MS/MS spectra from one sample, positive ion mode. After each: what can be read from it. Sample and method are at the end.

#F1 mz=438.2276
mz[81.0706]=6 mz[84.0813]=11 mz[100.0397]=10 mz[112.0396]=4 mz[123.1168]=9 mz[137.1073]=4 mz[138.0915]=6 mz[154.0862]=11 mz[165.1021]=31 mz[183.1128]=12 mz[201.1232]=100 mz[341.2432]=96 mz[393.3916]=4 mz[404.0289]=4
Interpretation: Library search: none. No confident formula. Fragments with one fitting formula: 84.0813 C5H10N+, 81.0706 C6H9+. tR 8.9 min.

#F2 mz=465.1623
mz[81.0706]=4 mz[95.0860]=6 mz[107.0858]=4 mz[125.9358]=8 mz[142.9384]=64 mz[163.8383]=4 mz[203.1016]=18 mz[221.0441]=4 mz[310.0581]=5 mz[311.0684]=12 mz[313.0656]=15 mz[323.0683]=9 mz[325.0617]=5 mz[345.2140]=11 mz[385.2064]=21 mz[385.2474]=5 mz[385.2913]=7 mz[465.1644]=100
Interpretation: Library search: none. No confident formula. Losses from the precursor: SO3 to 385.2064. Fragments with one fitting formula: 81.0706 C6H9+. tR 8.9 min.

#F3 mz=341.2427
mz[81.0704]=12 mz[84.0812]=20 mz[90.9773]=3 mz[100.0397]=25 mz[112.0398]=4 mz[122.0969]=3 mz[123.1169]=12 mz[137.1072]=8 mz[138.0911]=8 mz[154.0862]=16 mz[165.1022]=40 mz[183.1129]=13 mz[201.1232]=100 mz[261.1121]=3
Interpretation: C18H33N2O4+; most likely C18H32N2O4 as [M+H]+. No structure assigned. tR 8.9 min.
Assigned peaks: 201.1232 C9H17N2O3+ (C9H16O lost) | 183.1129 C9H15N2O2+ (C9H18O2 lost) | 165.1022 C9H13N2O+ (C9H20O3 lost) | 154.0862 C8H12NO2+ (C10H21NO2 lost) | 138.0911 C8H12NO+ | 137.1072 C8H13N2+ | 123.1169 C9H15+ | 112.0398 C5H6NO2+ | 100.0397 C4H6NO2+ | 84.0812 C5H10N+ | 81.0704 C6H9+

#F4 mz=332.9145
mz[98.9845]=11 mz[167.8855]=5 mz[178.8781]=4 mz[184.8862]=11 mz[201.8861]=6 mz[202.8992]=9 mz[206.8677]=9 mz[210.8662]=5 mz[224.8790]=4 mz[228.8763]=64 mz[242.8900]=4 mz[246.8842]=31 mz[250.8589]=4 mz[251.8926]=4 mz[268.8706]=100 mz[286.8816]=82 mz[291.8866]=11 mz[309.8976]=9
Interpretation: Likely inorganic or metal-containing ion. tR 9.0 min.

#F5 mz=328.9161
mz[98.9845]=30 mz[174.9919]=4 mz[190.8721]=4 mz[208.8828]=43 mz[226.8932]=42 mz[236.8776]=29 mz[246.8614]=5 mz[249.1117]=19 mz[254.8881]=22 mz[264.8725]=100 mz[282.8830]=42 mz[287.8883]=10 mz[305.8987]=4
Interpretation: Likely inorganic or metal-containing ion. tR 9.0 min.

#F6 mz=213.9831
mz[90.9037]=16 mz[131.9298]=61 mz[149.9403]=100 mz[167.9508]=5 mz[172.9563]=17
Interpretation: Likely inorganic or metal-containing ion. tR 9.0 min.

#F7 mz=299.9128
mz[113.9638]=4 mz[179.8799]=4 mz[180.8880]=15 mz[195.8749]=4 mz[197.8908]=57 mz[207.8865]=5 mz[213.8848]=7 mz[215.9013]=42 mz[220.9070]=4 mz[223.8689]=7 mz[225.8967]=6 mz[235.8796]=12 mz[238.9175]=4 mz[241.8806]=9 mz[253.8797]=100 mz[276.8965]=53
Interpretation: Likely inorganic or metal-containing ion. tR 9.1 min.

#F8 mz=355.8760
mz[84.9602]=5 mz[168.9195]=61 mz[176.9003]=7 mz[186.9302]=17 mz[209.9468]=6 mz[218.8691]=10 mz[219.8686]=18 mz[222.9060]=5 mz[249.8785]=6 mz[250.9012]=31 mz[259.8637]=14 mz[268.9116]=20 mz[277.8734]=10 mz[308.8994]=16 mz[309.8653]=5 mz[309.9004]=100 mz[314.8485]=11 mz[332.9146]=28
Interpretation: Likely inorganic or metal-containing ion. A better scan would help confirm this. tR 9.1 min.

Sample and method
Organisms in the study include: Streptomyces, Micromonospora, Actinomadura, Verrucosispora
Mass spectrometer: Q Exactive
Preparation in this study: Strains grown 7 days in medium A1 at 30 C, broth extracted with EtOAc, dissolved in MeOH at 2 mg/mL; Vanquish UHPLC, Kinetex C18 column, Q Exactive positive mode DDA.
Run details: method: Q Exactive, C18, positive mode; material: bacterial culture crude extract; time: 7 days; medium: medium A1; strain: PTE-009; extract: ethyl acetate
Data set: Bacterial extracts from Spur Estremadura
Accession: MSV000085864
